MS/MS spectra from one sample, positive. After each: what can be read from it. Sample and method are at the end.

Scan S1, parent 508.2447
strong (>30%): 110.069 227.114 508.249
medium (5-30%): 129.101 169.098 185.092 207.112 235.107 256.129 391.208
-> Ion C22H34N7O7+, likely [M+H]+ of C22H33N7O7; structure open. (p = 0.76). Eluted at 3.5 min.
Annotated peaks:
110.069 C5H8N3+
129.101 C6H13N2O+
207.112 C11H15N2O2+
235.107 C12H15N2O3+
508.249 C22H34N7O7+ precursor

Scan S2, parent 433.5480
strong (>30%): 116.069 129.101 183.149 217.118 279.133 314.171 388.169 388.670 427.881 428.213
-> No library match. No formula scored well. By mass alone: 116.069 C5H10NO2+. Eluted at 3.5 min.

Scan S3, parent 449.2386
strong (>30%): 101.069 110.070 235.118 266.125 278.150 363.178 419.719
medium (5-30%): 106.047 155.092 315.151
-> Ion formula probably C22H33N4O6+. This spectrum alone may not be enough to confirm it. (p = 0.62). Eluted at 3.8 min.
Annotated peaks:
101.069 C4H9N2O+
110.070 C5H8N3+
155.092 C6H11N4O+
315.151 C14H23N2O6+ (loss of C8H10N2)

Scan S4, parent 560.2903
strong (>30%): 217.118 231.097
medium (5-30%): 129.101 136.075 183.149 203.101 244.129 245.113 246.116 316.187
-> Ion C24H42N5O10+, likely [M+H]+ of C24H41N5O10; structure open. Likely class: Polypeptides. This scan alone may not settle the call. (p = 0.92). Eluted at 3.8 min.
Structure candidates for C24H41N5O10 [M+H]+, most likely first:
CCC(C)C(NC(=O)C(CCC(=O)O)NC(=O)C(N)C(C)O)C(=O)N1CCCC1C(=O)NC(C(=O)O)C(C)O (in silico): 11%
CC(C)CC(NC(=O)C(CCC(=O)O)NC(=O)C(N)C(C)O)C(=O)N1CCCC1C(=O)NC(C(=O)O)C(C)O (in silico): 7%
not listed: 82%
Annotated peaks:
129.101 C6H13N2O+
136.075 C8H10NO+
183.149 C10H19N2O+
203.101 C8H15N2O4+
246.116 C8H16N5O4+

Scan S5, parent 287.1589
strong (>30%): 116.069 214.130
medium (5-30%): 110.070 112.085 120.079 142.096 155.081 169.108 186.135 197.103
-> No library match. Ranked ion formulas (unconfirmed): C13H23N2O5+ (score 0.21, explains 81%). By mass alone: 116.069 C5H10NO2+. Eluted at 4.1 min.

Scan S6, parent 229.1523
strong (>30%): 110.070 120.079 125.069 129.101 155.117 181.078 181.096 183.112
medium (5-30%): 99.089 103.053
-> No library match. Ranked ion formulas (unconfirmed): C11H21N2O3+ (score 0.21, explains 69%). By mass alone: 99.089 C5H11N2+. Eluted at 4.3 min.

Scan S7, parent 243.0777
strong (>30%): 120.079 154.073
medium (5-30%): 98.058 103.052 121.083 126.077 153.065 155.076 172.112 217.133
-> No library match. Ranked ion formulas (unconfirmed): C10H15N2O3S+ (score 0.19, explains 79%). Eluted at 4.4 min.

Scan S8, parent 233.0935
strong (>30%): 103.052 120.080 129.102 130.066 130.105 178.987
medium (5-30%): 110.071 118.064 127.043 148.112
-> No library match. Ranked ion formulas (unconfirmed): C9H17N2O3S+ (score 0.09, explains 56%). By mass alone: 120.080 C8H10N+. Eluted at 4.4 min.

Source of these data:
The study covers: Xenorhabdus, Photorhabdus
Instrument: impact
Preparation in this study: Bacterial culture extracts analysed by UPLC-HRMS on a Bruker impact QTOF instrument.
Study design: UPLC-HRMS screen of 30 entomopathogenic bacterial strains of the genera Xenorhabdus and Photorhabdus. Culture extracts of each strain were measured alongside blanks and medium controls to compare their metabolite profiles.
Project: Xenorhabdus Photorhabdus GoetheUni
Tags: Xenorhabdus, Photorhabus
